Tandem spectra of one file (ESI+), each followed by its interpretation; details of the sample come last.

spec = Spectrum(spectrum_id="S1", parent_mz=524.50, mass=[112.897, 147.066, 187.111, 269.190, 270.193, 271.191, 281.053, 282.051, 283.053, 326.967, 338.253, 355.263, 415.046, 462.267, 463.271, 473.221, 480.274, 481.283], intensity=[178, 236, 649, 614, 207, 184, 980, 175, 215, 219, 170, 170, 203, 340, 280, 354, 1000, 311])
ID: Likely siloxane background ion. A better scan would help confirm this. (p = 0.93). Eluted at 10.4 min.

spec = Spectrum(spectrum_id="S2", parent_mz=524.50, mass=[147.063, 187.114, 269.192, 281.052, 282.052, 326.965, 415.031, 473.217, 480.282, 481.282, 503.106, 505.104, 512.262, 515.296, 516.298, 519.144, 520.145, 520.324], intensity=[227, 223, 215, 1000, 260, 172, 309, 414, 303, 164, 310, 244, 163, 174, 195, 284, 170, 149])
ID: Likely siloxane background ion. A better scan would help confirm this. (p = 0.93). Eluted at 10.4 min.

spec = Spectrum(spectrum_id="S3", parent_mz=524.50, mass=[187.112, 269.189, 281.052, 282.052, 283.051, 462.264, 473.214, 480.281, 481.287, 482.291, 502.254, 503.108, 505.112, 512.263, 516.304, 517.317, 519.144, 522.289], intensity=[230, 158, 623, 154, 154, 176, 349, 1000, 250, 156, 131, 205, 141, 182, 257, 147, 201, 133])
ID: Likely siloxane background ion. A better scan would help confirm this. (p = 0.93). Eluted at 10.4 min.

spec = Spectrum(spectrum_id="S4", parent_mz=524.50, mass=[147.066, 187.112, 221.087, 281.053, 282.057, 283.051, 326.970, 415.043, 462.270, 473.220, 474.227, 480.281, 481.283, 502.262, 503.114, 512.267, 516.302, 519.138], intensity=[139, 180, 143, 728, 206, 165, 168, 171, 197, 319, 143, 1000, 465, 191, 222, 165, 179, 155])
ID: Likely siloxane background ion. A better scan would help confirm this. (p = 0.93). Eluted at 10.4 min.

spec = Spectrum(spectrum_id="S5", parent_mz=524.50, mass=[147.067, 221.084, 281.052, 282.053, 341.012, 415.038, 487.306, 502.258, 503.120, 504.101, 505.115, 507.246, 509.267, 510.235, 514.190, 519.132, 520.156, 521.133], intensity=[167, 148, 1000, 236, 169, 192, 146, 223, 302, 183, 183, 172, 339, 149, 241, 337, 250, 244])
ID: Likely siloxane background ion. A better scan would help confirm this. (p = 0.93). Eluted at 10.3 min.

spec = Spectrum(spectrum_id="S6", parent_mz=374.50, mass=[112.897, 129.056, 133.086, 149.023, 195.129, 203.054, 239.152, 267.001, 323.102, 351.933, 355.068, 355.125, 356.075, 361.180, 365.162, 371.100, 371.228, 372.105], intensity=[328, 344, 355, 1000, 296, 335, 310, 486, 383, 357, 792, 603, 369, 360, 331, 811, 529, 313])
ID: Likely siloxane background ion. A better scan would help confirm this. (p = 0.93). Eluted at 10.3 min.

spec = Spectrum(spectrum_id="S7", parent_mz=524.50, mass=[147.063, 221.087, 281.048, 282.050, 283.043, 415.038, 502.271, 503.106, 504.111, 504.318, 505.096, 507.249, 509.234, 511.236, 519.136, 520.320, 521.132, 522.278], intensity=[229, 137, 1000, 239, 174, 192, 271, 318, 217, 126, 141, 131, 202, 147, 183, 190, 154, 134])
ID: Likely siloxane background ion. A better scan would help confirm this. (p = 0.93). Eluted at 10.3 min.

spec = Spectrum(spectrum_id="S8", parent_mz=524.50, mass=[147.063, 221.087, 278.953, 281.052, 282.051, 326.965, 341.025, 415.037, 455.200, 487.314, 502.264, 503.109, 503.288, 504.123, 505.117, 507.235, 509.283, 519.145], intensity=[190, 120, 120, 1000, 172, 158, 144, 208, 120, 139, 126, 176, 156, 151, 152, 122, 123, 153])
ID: Likely siloxane background ion. A better scan would help confirm this. (p = 0.93). Eluted at 10.4 min.

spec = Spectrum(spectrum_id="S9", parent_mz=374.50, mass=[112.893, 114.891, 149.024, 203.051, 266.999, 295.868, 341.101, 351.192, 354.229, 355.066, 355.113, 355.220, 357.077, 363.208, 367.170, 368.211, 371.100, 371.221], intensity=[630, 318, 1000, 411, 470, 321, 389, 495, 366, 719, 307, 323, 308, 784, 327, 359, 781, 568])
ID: Likely siloxane background ion. A better scan would help confirm this. (p = 0.93). Eluted at 10.3 min.

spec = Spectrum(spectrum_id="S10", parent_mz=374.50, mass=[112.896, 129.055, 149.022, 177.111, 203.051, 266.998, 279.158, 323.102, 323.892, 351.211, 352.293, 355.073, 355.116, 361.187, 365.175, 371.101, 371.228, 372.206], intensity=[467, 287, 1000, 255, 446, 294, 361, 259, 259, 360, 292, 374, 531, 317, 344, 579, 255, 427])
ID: Likely siloxane background ion. A better scan would help confirm this. (p = 0.93). Eluted at 10.4 min.

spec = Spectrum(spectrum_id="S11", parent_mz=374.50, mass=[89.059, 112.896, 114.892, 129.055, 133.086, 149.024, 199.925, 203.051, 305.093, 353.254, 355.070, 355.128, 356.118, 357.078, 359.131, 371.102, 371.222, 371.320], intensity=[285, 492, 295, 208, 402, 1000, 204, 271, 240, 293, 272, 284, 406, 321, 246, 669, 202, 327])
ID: Likely siloxane background ion. A better scan would help confirm this. (p = 0.93). Eluted at 10.4 min.

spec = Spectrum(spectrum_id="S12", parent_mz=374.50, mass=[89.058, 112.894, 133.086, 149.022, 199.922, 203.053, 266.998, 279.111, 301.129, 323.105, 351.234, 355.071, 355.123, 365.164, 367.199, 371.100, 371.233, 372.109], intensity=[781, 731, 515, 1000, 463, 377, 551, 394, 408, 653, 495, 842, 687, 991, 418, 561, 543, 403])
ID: Likely siloxane background ion. A better scan would help confirm this. (p = 0.93). Eluted at 10.3 min.

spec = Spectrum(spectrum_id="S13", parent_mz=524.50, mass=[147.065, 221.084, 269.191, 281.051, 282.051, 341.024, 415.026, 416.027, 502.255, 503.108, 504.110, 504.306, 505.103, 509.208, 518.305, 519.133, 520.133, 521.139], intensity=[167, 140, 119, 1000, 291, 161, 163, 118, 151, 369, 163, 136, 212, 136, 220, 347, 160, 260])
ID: Likely siloxane background ion. A better scan would help confirm this. (p = 0.93). Eluted at 10.3 min.

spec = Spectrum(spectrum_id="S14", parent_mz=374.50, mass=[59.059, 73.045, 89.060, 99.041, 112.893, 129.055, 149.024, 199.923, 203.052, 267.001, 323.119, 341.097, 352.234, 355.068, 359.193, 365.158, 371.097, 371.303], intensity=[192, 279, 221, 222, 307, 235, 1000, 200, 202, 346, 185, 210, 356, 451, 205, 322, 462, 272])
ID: Likely siloxane background ion. A better scan would help confirm this. (p = 0.93). Eluted at 10.4 min.

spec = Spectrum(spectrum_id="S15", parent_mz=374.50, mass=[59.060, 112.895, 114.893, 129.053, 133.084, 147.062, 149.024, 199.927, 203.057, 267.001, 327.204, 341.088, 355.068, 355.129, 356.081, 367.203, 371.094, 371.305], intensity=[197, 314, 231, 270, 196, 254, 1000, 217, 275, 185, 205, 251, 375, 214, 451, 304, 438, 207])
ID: Likely siloxane background ion. A better scan would help confirm this. (p = 0.93). Eluted at 10.4 min.

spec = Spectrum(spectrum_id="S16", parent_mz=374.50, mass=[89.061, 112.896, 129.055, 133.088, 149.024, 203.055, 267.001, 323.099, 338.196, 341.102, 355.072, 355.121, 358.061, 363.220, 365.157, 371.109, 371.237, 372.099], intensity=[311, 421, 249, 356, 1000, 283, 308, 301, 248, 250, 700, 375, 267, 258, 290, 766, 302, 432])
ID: Likely siloxane background ion. A better scan would help confirm this. (p = 0.93). Eluted at 10.4 min.

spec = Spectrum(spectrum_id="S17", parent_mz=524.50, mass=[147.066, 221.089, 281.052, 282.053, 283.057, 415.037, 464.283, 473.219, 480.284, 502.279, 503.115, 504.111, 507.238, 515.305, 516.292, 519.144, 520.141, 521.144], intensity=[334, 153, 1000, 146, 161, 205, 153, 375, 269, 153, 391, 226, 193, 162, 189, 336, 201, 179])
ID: Likely siloxane background ion. A better scan would help confirm this. (p = 0.93). Eluted at 10.4 min.

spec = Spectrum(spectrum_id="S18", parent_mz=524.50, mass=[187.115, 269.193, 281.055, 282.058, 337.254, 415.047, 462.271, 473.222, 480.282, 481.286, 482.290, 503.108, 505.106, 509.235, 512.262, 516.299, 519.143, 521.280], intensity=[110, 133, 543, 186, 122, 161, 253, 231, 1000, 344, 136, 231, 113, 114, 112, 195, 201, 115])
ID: Likely siloxane background ion. A better scan would help confirm this. (p = 0.93). Eluted at 10.4 min.

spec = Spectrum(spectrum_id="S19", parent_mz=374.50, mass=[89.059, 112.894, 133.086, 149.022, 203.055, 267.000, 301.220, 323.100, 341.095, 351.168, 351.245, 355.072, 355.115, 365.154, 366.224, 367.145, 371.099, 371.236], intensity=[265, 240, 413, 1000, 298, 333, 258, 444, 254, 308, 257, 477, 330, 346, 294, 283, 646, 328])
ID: Likely siloxane background ion. A better scan would help confirm this. (p = 0.93). Eluted at 10.4 min.

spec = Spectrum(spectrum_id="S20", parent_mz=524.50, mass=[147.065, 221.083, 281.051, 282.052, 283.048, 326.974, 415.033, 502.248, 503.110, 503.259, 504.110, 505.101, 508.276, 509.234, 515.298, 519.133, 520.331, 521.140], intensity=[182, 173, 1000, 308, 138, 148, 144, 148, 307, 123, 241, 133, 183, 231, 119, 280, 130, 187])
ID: Likely siloxane background ion. A better scan would help confirm this. (p = 0.93). Eluted at 10.3 min.

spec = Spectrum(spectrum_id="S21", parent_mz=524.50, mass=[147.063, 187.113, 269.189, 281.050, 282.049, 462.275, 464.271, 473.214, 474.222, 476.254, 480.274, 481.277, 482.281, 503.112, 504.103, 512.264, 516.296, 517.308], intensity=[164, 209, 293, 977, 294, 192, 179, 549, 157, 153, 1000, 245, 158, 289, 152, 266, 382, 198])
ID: Likely siloxane background ion. A better scan would help confirm this. (p = 0.93). Eluted at 10.4 min.

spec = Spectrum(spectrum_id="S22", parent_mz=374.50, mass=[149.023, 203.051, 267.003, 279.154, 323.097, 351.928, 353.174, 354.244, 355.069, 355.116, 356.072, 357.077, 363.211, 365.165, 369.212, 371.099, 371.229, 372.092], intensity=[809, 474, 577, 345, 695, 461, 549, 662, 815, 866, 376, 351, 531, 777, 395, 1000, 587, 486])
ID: Likely siloxane background ion. A better scan would help confirm this. (p = 0.93). Eluted at 10.4 min.

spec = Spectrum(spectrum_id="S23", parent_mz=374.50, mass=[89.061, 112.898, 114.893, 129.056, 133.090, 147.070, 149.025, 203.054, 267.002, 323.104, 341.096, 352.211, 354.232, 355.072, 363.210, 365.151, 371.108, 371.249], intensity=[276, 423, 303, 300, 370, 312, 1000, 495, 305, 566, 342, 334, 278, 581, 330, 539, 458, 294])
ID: Likely siloxane background ion. A better scan would help confirm this. (p = 0.93). Eluted at 10.4 min.

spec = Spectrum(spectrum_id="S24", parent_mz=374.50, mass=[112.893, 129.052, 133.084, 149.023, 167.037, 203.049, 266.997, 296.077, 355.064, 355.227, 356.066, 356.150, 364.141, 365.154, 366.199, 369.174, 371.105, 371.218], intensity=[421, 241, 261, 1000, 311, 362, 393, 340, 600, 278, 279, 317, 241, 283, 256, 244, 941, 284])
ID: Likely siloxane background ion. A better scan would help confirm this. (p = 0.93). Eluted at 10.4 min.

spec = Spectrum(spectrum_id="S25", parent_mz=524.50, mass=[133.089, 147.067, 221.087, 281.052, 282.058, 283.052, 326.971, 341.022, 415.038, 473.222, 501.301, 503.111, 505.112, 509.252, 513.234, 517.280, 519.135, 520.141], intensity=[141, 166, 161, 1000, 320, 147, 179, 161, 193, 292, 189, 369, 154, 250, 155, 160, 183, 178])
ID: Likely siloxane background ion. A better scan would help confirm this. (p = 0.93). Eluted at 10.4 min.

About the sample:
Organism: Homo sapiens
MS platform: TripleTOF 5600+
Study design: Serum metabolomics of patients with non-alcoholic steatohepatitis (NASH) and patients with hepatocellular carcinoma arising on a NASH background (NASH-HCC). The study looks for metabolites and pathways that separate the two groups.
Method: SWATH positive mode
Clinical group: NASH without carcinoma
Material: serum
Dataset: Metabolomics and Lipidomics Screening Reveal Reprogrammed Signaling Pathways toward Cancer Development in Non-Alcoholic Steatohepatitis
